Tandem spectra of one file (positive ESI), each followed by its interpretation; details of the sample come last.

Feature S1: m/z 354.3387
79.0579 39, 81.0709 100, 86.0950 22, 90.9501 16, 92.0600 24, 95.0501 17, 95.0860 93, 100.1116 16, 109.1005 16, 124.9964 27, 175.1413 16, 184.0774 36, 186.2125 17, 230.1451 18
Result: Tentative composition C22H44NO2+. This scan alone may not settle the call. RT = 231 s

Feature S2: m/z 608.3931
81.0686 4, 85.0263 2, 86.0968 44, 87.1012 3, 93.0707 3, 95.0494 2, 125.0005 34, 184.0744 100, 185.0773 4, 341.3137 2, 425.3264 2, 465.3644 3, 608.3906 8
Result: Tentatively the lipid PC 22:1;O (C30H58NO9P, [M+H]+). Estimated probability 0.63. RT = 236 s.
Assigned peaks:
608.3906 = C30H59NO9P+ (precursor)
86.0968 = C5H12N+

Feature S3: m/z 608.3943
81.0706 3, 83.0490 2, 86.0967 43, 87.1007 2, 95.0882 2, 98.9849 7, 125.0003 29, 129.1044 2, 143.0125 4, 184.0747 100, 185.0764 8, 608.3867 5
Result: Tentatively the lipid PC 22:1;O (C30H58NO9P, [M+H]+). Estimated probability 0.63. RT = 237 s.
Assigned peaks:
608.3867 = C30H59NO9P+ (precursor)
98.9849 = H4O4P+
86.0967 = C5H12N+

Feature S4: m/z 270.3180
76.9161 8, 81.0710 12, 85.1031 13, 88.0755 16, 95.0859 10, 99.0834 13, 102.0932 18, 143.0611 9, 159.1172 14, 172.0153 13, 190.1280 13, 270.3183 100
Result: Tentative composition C18H40N+. This scan alone may not settle the call. RT = 238 s

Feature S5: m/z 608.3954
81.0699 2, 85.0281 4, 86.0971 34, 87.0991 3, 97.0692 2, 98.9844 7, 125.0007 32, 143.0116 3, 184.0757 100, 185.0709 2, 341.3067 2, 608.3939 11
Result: Tentatively the lipid PC 22:1;O (C30H58NO9P, [M+H]+). Estimated probability 0.63. RT = 238 s.
Assigned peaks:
98.9844 = H4O4P+
86.0971 = C5H12N+
85.0281 = C4H5O2+

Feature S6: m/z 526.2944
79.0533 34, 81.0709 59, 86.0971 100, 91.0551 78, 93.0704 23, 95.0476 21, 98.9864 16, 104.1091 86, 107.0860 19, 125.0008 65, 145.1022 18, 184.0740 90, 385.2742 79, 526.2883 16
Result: Tentative composition C27H45NO7P+. Estimated probability 0.52. RT = 239 s.
Assigned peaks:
526.2883 = C27H45NO7P+ (precursor)
385.2742 = C25H37O3+
145.1022 = C11H13+
107.0860 = C8H11+
93.0704 = C7H9+
91.0551 = C7H7+
86.0971 = C5H12N+
81.0709 = C6H9+
79.0533 = C6H7+

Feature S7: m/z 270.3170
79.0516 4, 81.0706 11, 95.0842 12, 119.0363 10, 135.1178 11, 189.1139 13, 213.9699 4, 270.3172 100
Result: Tentative composition C18H40N+. This scan alone may not settle the call. RT = 240 s

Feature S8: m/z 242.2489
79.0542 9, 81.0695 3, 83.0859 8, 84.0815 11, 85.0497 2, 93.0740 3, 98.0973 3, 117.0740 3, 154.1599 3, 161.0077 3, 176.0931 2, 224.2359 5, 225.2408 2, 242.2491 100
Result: Likely formula C15H31NO ([M+H]+, ion C15H32NO+). Estimated probability 0.76. RT = 242 s.
Assigned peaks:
242.2491 = C15H32NO+ (precursor)
224.2359 = C15H30N+ (H2O lost)
154.1599 = C10H20N+ (C5H12O lost)
98.0973 = C6H12N+
84.0815 = C5H10N+
83.0859 = C6H11+
81.0695 = C6H9+
79.0542 = C6H7+
Ranked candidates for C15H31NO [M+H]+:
0.34 octapinol, CCCC(CCC)CC1CCN(CCO)CC1
0.04 CCCCCC1CCC(CC(O)CCCC)N1 (in silico)
0.62 none of these

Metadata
Organism: Mus musculus
Acquired on: maXis
Preparation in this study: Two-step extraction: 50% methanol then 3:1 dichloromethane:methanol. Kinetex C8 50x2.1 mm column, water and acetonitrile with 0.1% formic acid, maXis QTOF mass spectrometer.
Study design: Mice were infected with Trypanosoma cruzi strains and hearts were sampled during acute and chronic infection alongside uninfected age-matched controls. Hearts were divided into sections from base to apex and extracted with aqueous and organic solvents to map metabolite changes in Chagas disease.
Sample: health: acute Trypanosoma cruzi infection (Chagas disease); material: heart tissue
Dataset: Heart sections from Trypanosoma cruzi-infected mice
